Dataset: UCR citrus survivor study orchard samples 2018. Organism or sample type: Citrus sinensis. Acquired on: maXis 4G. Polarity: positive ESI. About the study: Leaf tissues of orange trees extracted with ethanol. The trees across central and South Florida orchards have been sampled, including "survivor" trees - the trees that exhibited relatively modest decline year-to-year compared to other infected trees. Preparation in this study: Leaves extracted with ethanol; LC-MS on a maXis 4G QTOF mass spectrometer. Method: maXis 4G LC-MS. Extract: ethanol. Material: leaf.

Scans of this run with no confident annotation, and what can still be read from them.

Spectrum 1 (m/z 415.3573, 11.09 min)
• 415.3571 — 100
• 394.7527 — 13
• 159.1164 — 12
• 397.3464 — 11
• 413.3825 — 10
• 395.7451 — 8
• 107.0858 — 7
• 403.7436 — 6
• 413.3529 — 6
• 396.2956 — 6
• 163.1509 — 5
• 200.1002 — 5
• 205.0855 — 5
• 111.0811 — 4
Tentative composition C28H47O2+.

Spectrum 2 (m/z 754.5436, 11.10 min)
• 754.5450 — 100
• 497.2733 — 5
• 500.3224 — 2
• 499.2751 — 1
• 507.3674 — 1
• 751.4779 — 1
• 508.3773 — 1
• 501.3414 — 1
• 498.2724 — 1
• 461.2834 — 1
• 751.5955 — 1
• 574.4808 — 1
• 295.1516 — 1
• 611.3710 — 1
Tentative composition C40H77NNaO10+. This scan alone may not settle the call.

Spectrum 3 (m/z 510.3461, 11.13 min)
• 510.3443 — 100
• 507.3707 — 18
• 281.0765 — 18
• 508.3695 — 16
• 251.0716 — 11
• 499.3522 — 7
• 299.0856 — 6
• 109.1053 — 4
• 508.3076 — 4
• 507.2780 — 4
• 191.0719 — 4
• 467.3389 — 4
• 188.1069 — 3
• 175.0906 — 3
Neutral losses: HNCO to 467.3389. No confident formula. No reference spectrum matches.

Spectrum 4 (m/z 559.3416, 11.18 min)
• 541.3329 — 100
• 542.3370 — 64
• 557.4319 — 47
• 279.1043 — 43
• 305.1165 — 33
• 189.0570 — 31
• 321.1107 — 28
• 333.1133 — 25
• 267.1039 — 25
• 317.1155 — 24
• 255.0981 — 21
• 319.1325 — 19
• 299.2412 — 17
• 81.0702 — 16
Low-mass fragments fit 81.0702 C6H9+. No confident formula. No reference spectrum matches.

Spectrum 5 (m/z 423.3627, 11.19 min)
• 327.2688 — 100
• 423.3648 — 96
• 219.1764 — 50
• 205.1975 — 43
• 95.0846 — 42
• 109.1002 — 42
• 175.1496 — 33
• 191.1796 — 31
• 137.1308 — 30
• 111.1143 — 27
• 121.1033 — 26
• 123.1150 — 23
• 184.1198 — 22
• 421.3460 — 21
Tentative composition C30H47O+.

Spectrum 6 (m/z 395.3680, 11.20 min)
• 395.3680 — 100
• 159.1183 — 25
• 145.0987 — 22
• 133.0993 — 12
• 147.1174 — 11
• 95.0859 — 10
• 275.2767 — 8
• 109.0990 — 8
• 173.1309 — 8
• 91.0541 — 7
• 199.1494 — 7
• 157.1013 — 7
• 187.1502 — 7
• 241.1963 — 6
Ion formula C29H47+; adduct and structure open. This scan alone may not settle the call.

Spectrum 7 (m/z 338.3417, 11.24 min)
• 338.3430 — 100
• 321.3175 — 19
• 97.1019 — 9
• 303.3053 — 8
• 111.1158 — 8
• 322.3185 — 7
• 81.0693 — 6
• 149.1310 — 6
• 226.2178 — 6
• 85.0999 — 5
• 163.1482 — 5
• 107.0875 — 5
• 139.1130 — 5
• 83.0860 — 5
Ion formula C22H44NO+; adduct and structure open.

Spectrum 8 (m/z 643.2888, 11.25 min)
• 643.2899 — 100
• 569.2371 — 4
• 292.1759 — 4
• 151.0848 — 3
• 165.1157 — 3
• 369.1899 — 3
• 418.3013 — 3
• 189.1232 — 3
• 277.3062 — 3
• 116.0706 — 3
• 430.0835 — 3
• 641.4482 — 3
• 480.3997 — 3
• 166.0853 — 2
Tentative composition C37H40N4NaO5+. This ion alone may not settle the call.
Annotated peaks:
  m/z 116.0706 C5H10NO2+
  m/z 151.0848 C6H12N2NaO+
  m/z 165.1157 C10H15NO+•
  m/z 166.0853 C7H10N4O+•
  m/z 189.1232 C8H17N2O3+
  m/z 369.1899 C18H26N4NaO3+
  m/z 643.2899 C37H40N4NaO5+ precursor

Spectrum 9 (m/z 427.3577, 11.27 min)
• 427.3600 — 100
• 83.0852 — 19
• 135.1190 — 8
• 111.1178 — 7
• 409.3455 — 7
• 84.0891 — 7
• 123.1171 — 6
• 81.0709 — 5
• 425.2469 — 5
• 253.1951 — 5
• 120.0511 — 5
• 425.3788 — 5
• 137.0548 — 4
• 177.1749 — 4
Ion formula C29H47O2+; adduct and structure open.

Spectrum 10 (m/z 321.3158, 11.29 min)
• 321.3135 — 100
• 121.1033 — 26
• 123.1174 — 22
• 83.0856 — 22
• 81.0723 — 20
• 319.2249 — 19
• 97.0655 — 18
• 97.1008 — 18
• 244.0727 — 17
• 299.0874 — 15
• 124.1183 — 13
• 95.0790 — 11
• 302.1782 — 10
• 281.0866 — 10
Low-mass fragments fit 123.1174 C9H15+, 97.1008 C7H13+, 83.0856 C6H11+. No confident formula. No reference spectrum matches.

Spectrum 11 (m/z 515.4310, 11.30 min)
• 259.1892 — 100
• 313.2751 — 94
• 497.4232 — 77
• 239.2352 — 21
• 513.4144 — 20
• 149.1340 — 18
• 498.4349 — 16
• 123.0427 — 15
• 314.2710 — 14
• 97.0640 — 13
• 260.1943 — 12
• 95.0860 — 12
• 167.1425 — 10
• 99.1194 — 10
Low-mass fragments fit 95.0860 C7H11+. No confident formula. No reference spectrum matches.

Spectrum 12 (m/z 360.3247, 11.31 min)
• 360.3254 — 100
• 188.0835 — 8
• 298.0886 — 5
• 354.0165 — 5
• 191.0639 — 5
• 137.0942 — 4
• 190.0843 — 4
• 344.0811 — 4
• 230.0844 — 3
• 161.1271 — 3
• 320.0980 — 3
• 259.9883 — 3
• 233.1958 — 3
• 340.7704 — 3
Ion formula C22H43NNaO+; adduct and structure open. This ion alone may not settle the call.

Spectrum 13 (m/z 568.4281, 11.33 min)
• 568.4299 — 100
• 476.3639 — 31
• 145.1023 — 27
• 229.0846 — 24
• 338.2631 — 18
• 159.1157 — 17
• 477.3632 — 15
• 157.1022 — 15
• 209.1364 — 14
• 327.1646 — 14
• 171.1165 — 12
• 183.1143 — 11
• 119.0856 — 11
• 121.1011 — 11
Neutral losses: C3H9NO2 to 477.3632. Low-mass fragments fit 171.1165 C13H15+, 121.1011 C9H13+, 119.0856 C9H11+. No confident formula. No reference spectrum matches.

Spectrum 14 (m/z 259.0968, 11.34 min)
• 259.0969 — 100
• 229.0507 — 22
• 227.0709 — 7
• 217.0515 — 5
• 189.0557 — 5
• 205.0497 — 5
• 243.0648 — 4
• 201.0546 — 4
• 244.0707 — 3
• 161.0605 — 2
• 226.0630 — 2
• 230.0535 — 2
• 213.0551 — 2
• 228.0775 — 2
C15H15O4+; most likely C15H14O4 as [M+H]+. No structure assigned.

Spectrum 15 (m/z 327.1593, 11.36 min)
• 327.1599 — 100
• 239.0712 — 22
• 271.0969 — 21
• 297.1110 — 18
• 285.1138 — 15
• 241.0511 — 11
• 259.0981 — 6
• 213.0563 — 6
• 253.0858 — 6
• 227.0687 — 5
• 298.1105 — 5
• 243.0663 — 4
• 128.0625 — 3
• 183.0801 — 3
C20H23O4+; most likely C20H22O4 as [M+H]+. No structure assigned.
